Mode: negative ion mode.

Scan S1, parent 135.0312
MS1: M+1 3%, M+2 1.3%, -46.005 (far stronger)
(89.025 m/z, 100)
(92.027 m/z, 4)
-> Ion formula probably C5H3N4O-. This spectrum alone may not be enough to confirm it. RT 94 s. Collision energy 53.

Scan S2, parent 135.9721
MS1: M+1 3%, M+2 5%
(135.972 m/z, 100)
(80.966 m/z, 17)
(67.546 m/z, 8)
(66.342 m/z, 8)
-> Reads as inorganic or metal-containing ion. A better scan would help confirm this. Estimated probability 0.78. RT 176 s. Collision energy 53.

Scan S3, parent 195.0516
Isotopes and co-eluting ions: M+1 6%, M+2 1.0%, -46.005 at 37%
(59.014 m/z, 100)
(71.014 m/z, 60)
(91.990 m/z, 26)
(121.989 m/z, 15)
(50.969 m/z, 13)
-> Ion formula probably C6H11O7-. This ion alone may not settle the call. Estimated probability 0.50. RT 209 s. Collision energy 53.
Peak assignments: 71.014 C3H3O2-; 59.014 C2H3O2-

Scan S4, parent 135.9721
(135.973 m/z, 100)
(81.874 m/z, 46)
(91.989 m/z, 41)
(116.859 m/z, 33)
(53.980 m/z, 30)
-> Reads as inorganic or metal-containing ion. Estimated probability 0.65. RT 385 s. Collision energy 53.

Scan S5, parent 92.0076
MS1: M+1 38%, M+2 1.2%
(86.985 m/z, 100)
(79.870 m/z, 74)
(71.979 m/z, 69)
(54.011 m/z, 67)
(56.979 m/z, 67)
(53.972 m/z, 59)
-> Reads as inorganic or metal-containing ion. Estimated probability 0.65. RT 448 s. Collision energy 53.

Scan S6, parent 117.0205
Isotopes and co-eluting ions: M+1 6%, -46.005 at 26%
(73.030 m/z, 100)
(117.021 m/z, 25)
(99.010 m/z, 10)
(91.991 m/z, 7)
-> Ion formula probably C5HN4-. This ion alone may not settle the call. RT 477 s. Collision energy 53.

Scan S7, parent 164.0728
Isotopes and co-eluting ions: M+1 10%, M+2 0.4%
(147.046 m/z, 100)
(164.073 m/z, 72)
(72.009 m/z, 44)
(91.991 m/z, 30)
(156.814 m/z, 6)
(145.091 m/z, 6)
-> Neutral losses: NH3 to 147.046. Low-mass fragments fit 72.009 C2H2NO2-. No formula scored well. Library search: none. RT 497 s. Collision energy 53.

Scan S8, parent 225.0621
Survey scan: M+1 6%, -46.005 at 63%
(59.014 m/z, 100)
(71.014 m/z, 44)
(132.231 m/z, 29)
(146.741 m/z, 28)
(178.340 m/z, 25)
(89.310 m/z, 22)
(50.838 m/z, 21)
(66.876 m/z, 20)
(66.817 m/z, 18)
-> Ion formula probably C7H13O8-. Some main peaks are unassigned, so the spectrum may be mixed. RT 511 s. Collision energy 53.

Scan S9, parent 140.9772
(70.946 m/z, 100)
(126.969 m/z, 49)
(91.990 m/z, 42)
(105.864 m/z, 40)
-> Reads as inorganic or metal-containing ion. Estimated probability 0.65. RT 550 s. Collision energy 53.

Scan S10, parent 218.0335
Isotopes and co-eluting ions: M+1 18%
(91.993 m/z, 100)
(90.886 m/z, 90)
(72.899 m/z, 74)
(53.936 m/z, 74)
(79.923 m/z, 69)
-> Reads as inorganic or metal-containing ion. Estimated probability 0.65. RT 595 s. Collision energy 53.

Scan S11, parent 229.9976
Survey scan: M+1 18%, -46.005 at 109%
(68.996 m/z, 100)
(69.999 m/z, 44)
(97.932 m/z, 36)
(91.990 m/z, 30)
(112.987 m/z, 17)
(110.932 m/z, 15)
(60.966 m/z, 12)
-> Ion formula C4H3F6O4-; adduct and structure open. What was isolated is the M+1 isotope of that ion. RT 605 s. Collision energy 53.

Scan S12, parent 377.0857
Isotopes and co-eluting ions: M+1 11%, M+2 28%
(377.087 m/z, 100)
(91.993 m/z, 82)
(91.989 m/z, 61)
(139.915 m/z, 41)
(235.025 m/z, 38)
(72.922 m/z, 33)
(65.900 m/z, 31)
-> Ion formula probably C12H22ClO11-. A better scan would help confirm this. Some main peaks are unassigned, so the spectrum may be mixed. RT 665 s. Collision energy 53.

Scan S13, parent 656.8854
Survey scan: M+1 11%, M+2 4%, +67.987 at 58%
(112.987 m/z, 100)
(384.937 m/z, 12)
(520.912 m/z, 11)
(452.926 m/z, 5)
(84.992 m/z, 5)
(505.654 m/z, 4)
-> Reads as inorganic or metal-containing ion. Estimated probability 0.80. RT 700 s. Collision energy 53.

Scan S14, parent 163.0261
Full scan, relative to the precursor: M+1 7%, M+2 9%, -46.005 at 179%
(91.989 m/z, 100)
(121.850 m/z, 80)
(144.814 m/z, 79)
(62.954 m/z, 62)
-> Ion formula probably C6H3N4O2-. Some main peaks are unassigned, so the spectrum may be mixed. RT 738 s. Collision energy 53.

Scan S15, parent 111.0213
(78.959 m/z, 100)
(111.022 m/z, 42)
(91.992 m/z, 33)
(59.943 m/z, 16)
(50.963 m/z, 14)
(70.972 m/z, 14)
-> Reads as inorganic or metal-containing ion. Estimated probability 0.65. RT 786 s. Collision energy 53.

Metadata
Instrument: Thermo Q Exactive Orbitrap
Sample: run type: pooled QC; material: Duodenum; treatment group: Quality Control; sample source: Quality Control
Study: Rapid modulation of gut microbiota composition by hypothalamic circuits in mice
